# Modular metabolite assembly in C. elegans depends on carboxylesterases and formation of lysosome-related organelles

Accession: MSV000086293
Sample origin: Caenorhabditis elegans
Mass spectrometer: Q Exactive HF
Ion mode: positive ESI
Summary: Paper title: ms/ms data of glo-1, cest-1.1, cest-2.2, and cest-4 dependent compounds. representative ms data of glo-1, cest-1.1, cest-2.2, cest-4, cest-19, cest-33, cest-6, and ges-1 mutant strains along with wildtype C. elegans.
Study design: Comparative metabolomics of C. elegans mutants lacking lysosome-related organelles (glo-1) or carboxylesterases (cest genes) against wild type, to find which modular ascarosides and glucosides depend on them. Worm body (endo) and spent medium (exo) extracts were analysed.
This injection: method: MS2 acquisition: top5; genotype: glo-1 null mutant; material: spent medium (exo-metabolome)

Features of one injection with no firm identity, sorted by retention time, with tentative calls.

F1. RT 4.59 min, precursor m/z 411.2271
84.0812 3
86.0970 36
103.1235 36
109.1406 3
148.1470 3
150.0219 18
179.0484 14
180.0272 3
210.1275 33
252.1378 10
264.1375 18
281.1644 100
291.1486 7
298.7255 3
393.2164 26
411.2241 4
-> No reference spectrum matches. No confident formula. By mass alone: 103.1235 C5H15N2+, 86.0970 C5H12N+. Possible markers: 86.0970 (leucine or isoleucine immonium).

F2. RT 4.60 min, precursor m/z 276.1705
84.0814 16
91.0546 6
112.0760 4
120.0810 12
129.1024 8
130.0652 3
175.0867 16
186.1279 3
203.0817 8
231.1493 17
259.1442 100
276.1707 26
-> The ion is C15H22N3O2+.

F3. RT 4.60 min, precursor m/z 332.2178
58.0661 2
70.0660 4
72.0815 3
75.0448 4
84.0814 5 C5H10N+
86.0971 16 C5H12N+
92.0368 2
100.0765 4 C5H10NO+
103.0396 4 C4H7O3+
114.0917 12 C6H12NO+
170.0813 19 C8H12NO3+
171.1504 3
202.1076 100 C9H16NO4+
247.1085 6
247.1455 3
300.1928 5 C14H26N3O4+ loss of CH4O
314.1516 4
332.2194 61 C15H30N3O5+ (precursor)
-> Best ion formula, uncertain: C15H30N3O5+. The call may need more than this one scan. Estimated probability 0.53.

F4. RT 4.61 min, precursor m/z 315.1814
84.0814 4 C5H10N+
112.0761 4
129.1025 10 C6H13N2O+
130.0653 97 C9H8N+
132.0809 10 C9H10N+
139.0866 3
157.1338 7 C8H17N2O+
159.0918 7 C10H11N2+
167.0816 24 C8H11N2O2+
169.0973 26 C8H13N2O2+
170.0602 8 C11H8NO+
186.1238 17 C8H16N3O2+
270.1601 3
298.1551 100
315.1818 58 C17H23N4O2+ (precursor)
-> Likely formula C17H22N4O2 ([M+H]+, ion C17H23N4O2+). Estimated probability 0.75.

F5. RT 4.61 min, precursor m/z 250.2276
70.0658 1 C4H8N+
72.0815 4 C4H10N+
84.0814 2 C5H10N+
86.0970 12 C5H12N+
98.9848 1
100.0763 2
111.0555 1
114.0916 5
115.0394 4
123.0922 2 C7H11N2+
128.0709 2
136.0758 1
137.1076 9 C8H13N2+
139.0505 1
165.1388 28 C10H17N2+ loss of C5H11N
203.9983 2
218.0815 1
250.2282 100 C15H28N3+ (precursor)
-> Best ion formula, uncertain: C15H28N3+. Estimated probability 0.69.

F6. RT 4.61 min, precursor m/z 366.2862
70.0658 5 C4H8N+
82.0657 1
84.0815 1 C5H10N+
86.0970 2 C5H12N+
112.0761 7 C6H10NO+
112.1127 1
113.1077 1
114.0917 2 C6H12NO+
140.0820 1 C6H10N3O+
155.1181 21 C8H15N2O+
171.1493 2 C9H19N2O+
210.1602 1
212.1759 10 C11H22N3O+
224.1759 23 C12H22N3O+
253.1659 14
255.2180 9 C13H27N4O+
323.1832 1
366.2878 100 C19H36N5O2+ (precursor)
-> Best ion formula, uncertain: C19H36N5O2+. Estimated probability 0.60.
Candidates for C19H35N5O2 [M+H]+, with the chance of each: CN=C(NCCC1CCCO1)N1CCN(C(C)C(=O)N2CCCC2)CC1, p=0.07; CCNC(=NCC1CCCO1)N1CCN(C(C)C(=O)N2CCCC2)CC1, p=0.05; other, p=0.88

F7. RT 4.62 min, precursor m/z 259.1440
70.0658 6 C4H8N+
72.0815 9 C4H10N+
84.0813 46 C5H10N+
86.0971 14 C5H12N+
91.0547 22 C7H7+
100.0763 6 C5H10NO+
112.0761 19 C6H10NO+
120.0811 35 C8H10N+
130.0655 9 C9H8N+
157.1339 5
163.1230 8 C10H15N2+ loss of C5H4O2
175.0867 46 C10H11N2O+ loss of C5H8O
186.1284 10 C13H16N+ loss of C2H3NO2
203.0820 15 C11H11N2O2+ loss of C4H8
231.1493 36 C14H19N2O+ loss of CO
241.0992 5
241.1549 4
259.1445 100 C15H19N2O2+ (precursor)
-> Likely formula C15H18N2O2 ([M+H]+, ion C15H19N2O2+). Estimated probability 0.75.

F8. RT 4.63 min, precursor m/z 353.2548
70.0658 3 C4H8N+
72.0814 6 C4H10N+
84.0813 5 C5H10N+
86.0969 10 C5H12N+
100.0762 5 C5H10NO+
112.0774 2
112.0868 2 C5H10N3+
114.0916 13 C6H12NO+
127.0868 3 C6H11N2O+
128.0832 2 C5H10N3O+
152.9334 2
171.1490 4 C9H19N2O+
238.1930 3 C13H24N3O+
240.1708 18 C12H22N3O2+
266.1144 3
278.2880 2
353.2552 100 C18H33N4O3+ (precursor)
-> Best ion formula, uncertain: C18H33N4O3+. Estimated probability 0.79.

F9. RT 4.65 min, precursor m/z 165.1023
71.0862 1 C5H11+ loss of C4H2N2O
84.0812 1 C5H10N+ loss of C4H3NO
86.0969 1
91.0548 1 C7H7+ loss of C2H6N2O
95.0498 3 C6H7O+ loss of C3H6N2
95.0609 7 C5H7N2+ loss of C4H6O
109.0764 2 C6H9N2+ loss of C3H4O
111.0921 1 C6H11N2+ loss of C3H2O
119.0494 6 C8H7O+ loss of CH6N2
123.0443 17
123.0916 1 C7H11N2+ loss of C2H2O
136.0995 2 C8H12N2+•
137.0605 1
137.0711 2 C7H9N2O+ loss of C2H4
137.1074 11 C8H13N2+ loss of CO
147.0444 4
147.0919 1 C9H11N2+ loss of H2O
165.1023 100 C9H13N2O+ (precursor)
-> The ion is C9H13N2O+. Estimated probability 0.99.

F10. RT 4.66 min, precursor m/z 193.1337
69.0706 1 C5H9+
70.0658 1
71.0861 3 C5H11+
72.0814 2 C4H10N+
81.0452 1
84.0814 2 C5H10N+
86.0969 4 C5H12N+
122.0711 1
123.0555 32 C6H7N2O+ loss of C5H10
125.1075 3 C7H13N2+ loss of C4H4O
137.0709 2 C7H9N2O+ loss of C4H8
140.0823 2
147.0919 1
151.0394 2
161.0711 2
161.1079 1 C10H13N2+ loss of CH4O
166.0612 5
193.1335 100 C11H17N2O+ (precursor)
-> Likely formula C11H16N2O ([M+H]+, ion C11H17N2O+). Estimated probability 0.83.

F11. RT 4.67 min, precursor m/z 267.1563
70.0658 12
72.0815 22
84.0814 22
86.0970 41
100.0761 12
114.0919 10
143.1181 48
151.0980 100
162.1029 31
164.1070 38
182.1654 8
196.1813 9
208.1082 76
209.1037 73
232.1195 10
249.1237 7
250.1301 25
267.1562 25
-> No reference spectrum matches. Formula candidates: C11H19N6O2+ (88% of fragment height). Under C11H19N6O2+: peaks explained: 250.1301 C11H16N5O2+, 232.1195 C11H14N5O+, 209.1037 C9H13N4O2+, 208.1082 C10H14N3O2+, 162.1029 C9H12N3+, 151.0980 C7H11N4+, 143.1181 C7H15N2O+, 114.0919 C6H12NO+, 100.0761 C5H10NO+, 86.0970 C5H12N+, 84.0814 C5H10N+, 72.0815 C4H10N+, 70.0658 C4H8N+. Mass differences fit NH3 to 250.1301, H2O + NH3 to 232.1195.

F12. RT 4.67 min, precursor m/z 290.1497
60.0451 3
69.0705 3
70.0659 7 C4H8N+
72.0452 11 C3H6NO+
72.0815 32 C4H10N+
84.0815 14 C5H10N+
86.0971 14 C5H12N+
98.0967 3
100.0760 3
114.0917 100 C6H12NO+
118.0652 3
128.1080 3
133.0761 24 C8H9N2+
146.0606 3
160.0428 4
246.1602 54 C14H20N3O+ loss of CO2
246.1843 4
290.1511 11 C15H20N3O3+ (precursor)
-> Likely formula C15H19N3O3 ([M+H]+, ion C15H20N3O3+). Estimated probability 0.89.

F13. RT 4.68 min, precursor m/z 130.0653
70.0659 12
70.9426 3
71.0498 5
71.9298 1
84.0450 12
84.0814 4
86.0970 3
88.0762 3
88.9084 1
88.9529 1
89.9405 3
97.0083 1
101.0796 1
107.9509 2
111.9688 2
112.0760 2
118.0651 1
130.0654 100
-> Best ion formula, uncertain: C9H8N+.

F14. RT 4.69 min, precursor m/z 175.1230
69.0705 3 C5H9+
70.0657 4 C4H8N+
72.0813 4 C4H10N+
84.0815 6 C5H10N+ loss of C6H5N
86.0969 10 C5H12N+ loss of C6H3N
98.9848 19
100.0221 5
100.0762 2
106.0655 3 C7H8N+ loss of C4H7N
116.0708 3
129.0451 2
131.0607 2 C8H7N2+ loss of C3H8
133.9275 5
148.1124 12 C10H14N+ loss of HCN
151.9377 3
158.0600 4
158.0962 4 C11H12N+ loss of NH3
175.1230 100 C11H15N2+ (precursor)
-> Likely formula C11H14N2 ([M+H]+, ion C11H15N2+). Estimated probability 0.79.

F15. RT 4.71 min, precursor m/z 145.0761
60.0452 1
69.0706 1
72.0452 1
86.0971 17
91.0549 1
99.0638 3
118.0655 32 C8H8N+ loss of HCN
122.0195 3
128.1072 13
145.0763 100 C9H9N2+ (precursor)
-> Best ion formula, uncertain: C9H9N2+. Possibly formed in the source. Estimated probability 0.63.

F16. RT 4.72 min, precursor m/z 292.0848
56.0503 8 C3H6N+
88.0221 3
97.0289 31 C5H5O2+
98.0605 29 C5H8NO+
102.0554 2
118.0324 7 C4H8NOS+
134.0272 9 C4H8NO2S+
136.0428 4
144.0657 100 C6H10NO3+
148.0428 4 C5H10NO2S+
186.0581 2
-> Best ion formula, uncertain: C11H18NO6S+. Class: Carboxylic acids and derivatives. Estimated probability 0.89.

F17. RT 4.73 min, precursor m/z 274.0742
56.0503 20 C3H6N+
86.0971 8 C5H12N+
88.0221 10 C3H6NS+
97.0289 100 C5H5O2+
98.0605 17 C5H8NO+
114.0918 5 C6H12NO+
118.0325 4 C4H8NOS+
128.0168 5 C5H6NOS+
134.0272 42 C4H8NO2S+
144.0483 5 C6H10NOS+
144.0657 13 C6H10NO3+
144.1020 5 C7H14NO2+
169.0319 7 C8H9O2S+
171.0918 7
171.1493 6
176.0379 5 C6H10NO3S+ loss of C5H6O2
186.0586 14 C8H12NO2S+ loss of C3H4O3
232.0634 4
-> Likely formula C11H15NO5S ([M+H]+, ion C11H16NO5S+). Estimated probability 0.81.

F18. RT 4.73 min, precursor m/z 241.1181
55.0184 3
72.0814 3
75.0446 3
99.0445 3
109.0763 5 C6H9N2+
114.0917 11 C6H12NO+
123.0918 12 C7H11N2+
151.0867 13 C8H11N2O+ loss of C3H6O3
169.0972 34 C8H13N2O2+ loss of C3H4O2
177.1023 100 C10H13N2O+ loss of CH2O2 + H2O
181.0971 30 C9H13N2O2+ loss of C2H4O2
182.0922 16
199.1193 3
205.0973 21 C11H13N2O2+ loss of 2 H2O
206.0814 4
223.1079 47 C11H15N2O3+ loss of H2O
224.0916 4
241.1182 81 C11H17N2O4+ (precursor)
-> Likely formula C11H16N2O4 ([M+H]+, ion C11H17N2O4+). Estimated probability 0.84.

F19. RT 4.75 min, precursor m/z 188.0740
58.0659 17 C3H8N+
72.0815 41 C4H10N+
84.0813 3
86.0969 3
100.0761 29 C5H10NO+ loss of C3H4OS
111.0444 2
112.1124 10 C7H14N+ loss of CO2S
114.0916 45 C6H12NO+ loss of C2H2OS
117.1025 5
128.0708 7 C6H10NO2+ loss of C2H4S
131.1181 13
140.0529 7 C7H10NS+ loss of CH4O2
143.1181 3
152.0532 2
170.0635 94 C8H12NOS+ loss of H2O
170.1653 3
171.1492 100
188.0734 13 C8H14NO2S+ (precursor)
-> Likely formula C8H13NO2S ([M+H]+, ion C8H14NO2S+). Estimated probability 0.81.

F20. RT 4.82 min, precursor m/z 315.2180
84.0811 2
86.0970 20 C5H12N+
100.0759 2
171.1491 3
230.1290 98 C13H16N3O+ loss of C5H11N
283.0750 3
315.2181 100 C18H27N4O+ (precursor)
-> Best ion formula, uncertain: C18H27N4O+. Estimated probability 0.57.

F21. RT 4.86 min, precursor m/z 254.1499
69.0706 9 C5H9+
84.0814 14 C5H10N+
86.0970 30 C5H12N+
114.0917 13 C6H12NO+
137.0710 14 C7H9N2O+
151.0504 9 C7H7N2O2+
163.0503 12
169.0608 8 C7H9N2O3+ loss of C5H11N
181.0609 45 C8H9N2O3+ loss of C4H11N
193.1337 30 C11H17N2O+ loss of CH3NO2
210.1604 18 C11H20N3O+ loss of CO2
219.1130 64 C12H15N2O2+ loss of H2O + NH3
222.1242 11 C11H16N3O2+ loss of CH4O
222.1597 7
236.1393 17
237.1234 100 C12H17N2O3+ loss of NH3
240.1340 11
254.1506 40 C12H20N3O3+ (precursor)
-> Likely formula C12H19N3O3 ([M+H]+, ion C12H20N3O3+). Estimated probability 0.82.

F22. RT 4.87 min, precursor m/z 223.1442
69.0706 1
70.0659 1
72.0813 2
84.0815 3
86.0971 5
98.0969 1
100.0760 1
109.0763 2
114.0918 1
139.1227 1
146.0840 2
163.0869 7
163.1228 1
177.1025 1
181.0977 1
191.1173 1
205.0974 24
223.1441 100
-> Best ion formula, uncertain: C12H19N2O2+.

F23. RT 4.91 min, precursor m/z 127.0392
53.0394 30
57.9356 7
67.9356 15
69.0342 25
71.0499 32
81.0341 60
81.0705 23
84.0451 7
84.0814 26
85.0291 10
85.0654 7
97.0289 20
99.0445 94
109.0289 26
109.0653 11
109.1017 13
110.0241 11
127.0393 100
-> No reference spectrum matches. No confident formula. Mass differences fit H2O to 109.0289, CO to 99.0445, CH2O2 to 81.0341, C2H2O3 to 53.0394. By mass alone: 109.0289 C6H5O2+, 99.0445 C5H7O2+, 97.0289 C5H5O2+, 85.0291 C4H5O2+, 81.0341 C5H5O+, 71.0499 C4H7O+, 69.0342 C4H5O+.

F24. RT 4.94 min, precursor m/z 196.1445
84.0814 29 C5H10N+
86.0970 17 C5H12N+
134.0966 45 C9H12N+ loss of CH6N2O
136.1122 3
153.1386 2
161.1075 100 C10H13N2+ loss of H2O + NH3
179.1180 16 C10H15N2O+ loss of NH3
196.1446 11 C10H18N3O+ (precursor)
-> Likely formula C10H17N3O ([M+H]+, ion C10H18N3O+). Estimated probability 0.71.
Candidates for C10H17N3O [M+H]+, with the chance of each: NCCCCCn1cccc1C(N)=O (in silico), p=0.10; other, p=0.90

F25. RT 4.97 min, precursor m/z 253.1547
70.0657 3 C4H8N+
72.0813 3 C4H10N+
83.0498 6 C5H7O+
84.0814 6 C5H10N+
86.0970 8 C5H12N+
98.9846 6
99.0807 6 C6H11O+
100.0760 3 C5H10NO+
110.0716 5
125.1075 21 C7H13N2+
136.9313 10
154.9418 16
169.0361 5
172.9525 14
203.1181 3 C12H15N2O+ loss of CH6O2
207.0771 5
221.1287 7 C12H17N2O2+ loss of CH4O
253.1545 100 C13H21N2O3+ (precursor)
-> Best ion formula, uncertain: C13H21N2O3+. Estimated probability 0.59.
